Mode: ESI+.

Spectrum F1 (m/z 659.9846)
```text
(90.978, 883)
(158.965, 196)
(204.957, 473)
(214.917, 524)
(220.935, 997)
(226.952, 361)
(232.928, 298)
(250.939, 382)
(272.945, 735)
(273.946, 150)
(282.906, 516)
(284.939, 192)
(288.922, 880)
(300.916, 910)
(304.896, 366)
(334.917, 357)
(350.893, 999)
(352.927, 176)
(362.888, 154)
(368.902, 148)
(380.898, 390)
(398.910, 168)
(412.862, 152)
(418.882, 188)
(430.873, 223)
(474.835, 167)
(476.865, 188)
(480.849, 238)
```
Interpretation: Reads as inorganic or metal-containing ion. (p = 0.80). RT = 0.4 min

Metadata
Organism: Kyphosus
Instrument: maXis
Preparation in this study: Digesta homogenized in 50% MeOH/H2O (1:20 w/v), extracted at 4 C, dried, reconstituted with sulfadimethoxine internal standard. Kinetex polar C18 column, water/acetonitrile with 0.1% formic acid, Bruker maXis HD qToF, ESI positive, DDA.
Sample metadata: material: gut digesta; method: polar C18, ESI positive, DDA, maXis HD; extract: 50% MeOH/H2O; gut section: stomach
Study: Fishgut Samples from Kona June 2019
Tags: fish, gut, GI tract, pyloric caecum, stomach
